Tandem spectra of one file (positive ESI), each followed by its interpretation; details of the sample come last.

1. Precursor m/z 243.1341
130.0502   9999 [C5H8NO3+]
84.0446   2488 [C4H6NO+]
129.0660   2389 [C5H9N2O2+]
147.0766   1769 [C5H11N2O3+ loss of C6H8O]
114.0917   1601 [C6H12NO+]
69.0702   933 [C5H9+]
126.1280   823 [C8H16N+]
83.0605   774 [C4H7N2+]
221.9306   661
243.1336   646 [C11H19N2O4+ precursor]
86.0966   595 [C5H12N+]
100.1124   578 [C6H14N+]
131.0535   569
199.9754   435
217.0980   422
95.1131   399
162.8600   397
Interpretation: C11H19N2O4+; most likely C11H18N2O4 as [M+H]+. No structure assigned. Observed at 2.1 min.

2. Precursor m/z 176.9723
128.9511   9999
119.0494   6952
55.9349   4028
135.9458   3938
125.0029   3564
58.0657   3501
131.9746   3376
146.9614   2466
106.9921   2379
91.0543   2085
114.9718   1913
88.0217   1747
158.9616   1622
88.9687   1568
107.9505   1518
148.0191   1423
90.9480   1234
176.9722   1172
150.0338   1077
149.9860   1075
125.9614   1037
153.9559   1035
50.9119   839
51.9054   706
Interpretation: Likely inorganic or metal-containing ion. Observed at 2.1 min.

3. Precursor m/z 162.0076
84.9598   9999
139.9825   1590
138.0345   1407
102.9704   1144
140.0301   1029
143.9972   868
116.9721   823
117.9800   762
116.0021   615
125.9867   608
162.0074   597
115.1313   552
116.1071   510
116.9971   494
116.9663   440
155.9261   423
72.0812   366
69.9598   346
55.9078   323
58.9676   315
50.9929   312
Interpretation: Likely inorganic or metal-containing ion. Observed at 2.2 min.

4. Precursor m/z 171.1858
100.1122   9999 [C6H14N+ loss of C4H9N]
148.9772   2383
130.9668   2016
88.9527   1784
142.1467   1595
72.0811   1127 [C4H10N+ loss of C6H13N]
171.1858   994 [C10H23N2+ precursor]
84.9598   822
89.9400   804
89.0712   631
101.1158   614
128.1438   591 [C8H18N+ loss of C2H5N]
149.9408   590
107.9507   482
131.9303   467
125.9615   457
113.1078   442 [C6H13N2+ loss of C4H10]
130.0172   439
71.0496   438
86.0967   391
109.1014   327
72.0448   298
111.0809   296
90.9480   292
122.0196   279
121.0080   272
85.0650   263
150.0146   256
93.0702   230
106.9634   227
107.0858   195
55.0549   190
130.0086   188
125.0968   180
95.0857   179
111.0443   177
Interpretation: C10H23N2+; most likely C10H22N2 as [M+H]+. No structure assigned. Observed at 2.2 min.

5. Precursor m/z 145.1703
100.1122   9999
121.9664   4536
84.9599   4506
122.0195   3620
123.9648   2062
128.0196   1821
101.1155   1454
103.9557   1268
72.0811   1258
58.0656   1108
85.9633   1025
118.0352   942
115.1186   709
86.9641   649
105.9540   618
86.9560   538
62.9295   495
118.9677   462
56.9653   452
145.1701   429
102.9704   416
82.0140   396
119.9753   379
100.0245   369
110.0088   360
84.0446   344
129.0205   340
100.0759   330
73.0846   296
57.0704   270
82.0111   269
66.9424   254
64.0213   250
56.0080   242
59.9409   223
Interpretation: C8H21N2+; most likely C8H20N2 as [M+H]+. No structure assigned. Much of the strong signal is not assigned to this ion. Observed at 2.2 min.

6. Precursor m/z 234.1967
234.1967   9999 [C14H24N3+ precursor]
191.1547   3542 [C12H19N2+ loss of C2H5N]
84.9599   457
192.1580   359
134.1625   273
204.2620   253
136.9665   244
100.0310   226
62.9593   216
68.9352   212
Interpretation: C14H24N3+; most likely C14H23N3 as [M+H]+. No structure assigned. Observed at 2.2 min.

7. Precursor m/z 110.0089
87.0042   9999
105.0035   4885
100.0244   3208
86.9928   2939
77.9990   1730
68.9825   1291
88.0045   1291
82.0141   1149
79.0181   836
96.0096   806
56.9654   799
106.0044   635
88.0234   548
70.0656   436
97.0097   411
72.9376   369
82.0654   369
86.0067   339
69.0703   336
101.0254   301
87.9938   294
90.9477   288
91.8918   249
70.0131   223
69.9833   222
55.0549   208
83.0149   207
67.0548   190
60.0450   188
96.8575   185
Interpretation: Probably not a sample metabolite as such: magnesium adduct ion, MgC3H4NO2+. Observed at 2.3 min.

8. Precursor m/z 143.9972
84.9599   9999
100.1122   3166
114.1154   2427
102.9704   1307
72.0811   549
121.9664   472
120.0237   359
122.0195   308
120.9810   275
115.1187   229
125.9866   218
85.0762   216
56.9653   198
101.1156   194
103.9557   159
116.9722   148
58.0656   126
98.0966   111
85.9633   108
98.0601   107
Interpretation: No confident formula. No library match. Observed at 2.3 min.

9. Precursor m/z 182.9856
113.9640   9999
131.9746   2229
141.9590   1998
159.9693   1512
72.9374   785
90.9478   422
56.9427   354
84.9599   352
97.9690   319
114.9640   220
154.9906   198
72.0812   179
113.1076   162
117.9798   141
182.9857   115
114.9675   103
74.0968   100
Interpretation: Likely inorganic or metal-containing ion. Observed at 2.3 min.

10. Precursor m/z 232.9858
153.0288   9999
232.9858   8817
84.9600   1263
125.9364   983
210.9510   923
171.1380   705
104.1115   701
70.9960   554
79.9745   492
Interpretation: Mass differences fit SO3 to 153.0288. No confident formula. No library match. Observed at 2.5 min.

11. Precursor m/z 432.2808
89.0598   9999 [C4H9O2+ (piece *CCOCCO)]
133.0863   5673 [C6H13O3+ (piece *CCOCCOCCO)]
177.1123   1682 [C8H17O4+ (piece *CCOCCOCCOCCO)]
415.2538   883 [C18H39O10+ loss of NH3]
90.0634   598
107.0705   473 [C4H11O3+ (piece *OCCOCCO)]
121.1047   446
258.8170   401
209.1772   399
87.0443   389
300.8085   382
94.9791   381
281.8535   356
74.9553   331
267.8189   325
131.0690   305
103.0294   275
Interpretation: [M+NH4]+ of C18H38O10, probably Nonaethylene glycol, OCCOCCOCCOCCOCCOCCOCCOCCOCCO. Observed at 2.5 min.
Structure candidates for C18H38O10 [M+NH4]+, most likely first: Nonaethylene glycol, OCCOCCOCCOCCOCCOCCOCCOCCOCCO 0.86; none of these 0.14

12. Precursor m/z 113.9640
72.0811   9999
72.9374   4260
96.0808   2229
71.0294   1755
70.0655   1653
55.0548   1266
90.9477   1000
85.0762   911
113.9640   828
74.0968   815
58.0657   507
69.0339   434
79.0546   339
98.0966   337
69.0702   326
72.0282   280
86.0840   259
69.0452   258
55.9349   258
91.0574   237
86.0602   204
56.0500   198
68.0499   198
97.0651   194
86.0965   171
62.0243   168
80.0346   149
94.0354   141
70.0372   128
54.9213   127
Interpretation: No confident formula. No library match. Observed at 2.5 min.

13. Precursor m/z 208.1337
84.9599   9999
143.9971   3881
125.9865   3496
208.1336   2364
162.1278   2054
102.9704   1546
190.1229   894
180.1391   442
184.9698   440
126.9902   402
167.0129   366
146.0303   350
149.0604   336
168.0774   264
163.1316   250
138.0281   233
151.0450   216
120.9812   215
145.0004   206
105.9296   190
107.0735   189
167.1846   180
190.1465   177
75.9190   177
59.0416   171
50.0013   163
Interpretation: Tentative composition C12H18NO2+. The call may need more than this one scan. Much of the strong signal is not assigned to this ion. Observed at 2.5 min.

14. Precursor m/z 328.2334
89.0599   9999 [C4H9O2+]
133.0863   5673 [C6H13O3+]
59.0497   2553 [C3H7O+]
311.2066   1703 [C14H31O7+ loss of NH3]
103.0754   1683 [C5H11O2+]
147.1019   1683 [C7H15O3+]
151.0966   507 [C6H15O4+]
312.2099   502
177.1125   473 [C8H17O4+]
134.0898   453
91.8924   443
90.0633   409
191.1283   387
141.1880   384
87.0444   381
284.0649   370
91.8898   345
192.1505   309
62.0172   304
54.9614   285
61.0668   278
Interpretation: Tentatively COCCOCCOCCOCCOCCOCCOC (C14H30O7, [M+NH4]+). Observed at 2.5 min.
Structure candidates for C14H30O7 [M+NH4]+, most likely first: COCCOCCOCCOCCOCCOCCOC 0.60; none of these 0.40

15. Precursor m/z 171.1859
100.1122   9999 [C6H14N+ loss of C4H9N]
142.1467   2171
109.1014   1952
88.9527   1820
148.9773   1542
130.9668   1380
67.0547   1267 [C5H7+]
171.1859   944 [C10H23N2+ precursor]
72.0811   915 [C4H10N+ loss of C6H13N]
111.0806   677
101.1156   644
113.1076   616 [C6H13N2+ loss of C4H10]
86.0966   550 [C5H12N+ loss of C5H11N]
149.9407   392
83.0857   387
155.1070   382
128.1438   371
71.0495   367
89.0710   359
89.9400   359
93.0700   348
106.9633   347
69.0702   344
84.9599   332
125.9613   321
107.9505   282
125.0964   273
90.9033   269
130.0173   258
97.0649   255
55.0548   240
107.0857   213
130.0084   185
95.0856   179
119.0860   174
85.0650   165
Interpretation: C10H23N2+; most likely C10H22N2 as [M+H]+. No structure assigned. Observed at 2.6 min.

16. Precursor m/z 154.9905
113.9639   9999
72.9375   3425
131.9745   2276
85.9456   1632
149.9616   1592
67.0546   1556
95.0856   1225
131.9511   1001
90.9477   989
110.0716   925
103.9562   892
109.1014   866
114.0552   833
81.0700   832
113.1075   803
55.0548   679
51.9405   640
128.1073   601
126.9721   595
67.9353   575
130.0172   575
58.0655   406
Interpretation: Probably not a sample metabolite as such: iron adduct ion, FeC4H7N2O+. Observed at 2.6 min.

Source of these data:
Organism or sample type: Homo sapiens
Instrument: Q Exactive
Material: serum
Data set: U19 T1000 Serum Untargeted Metabolomics
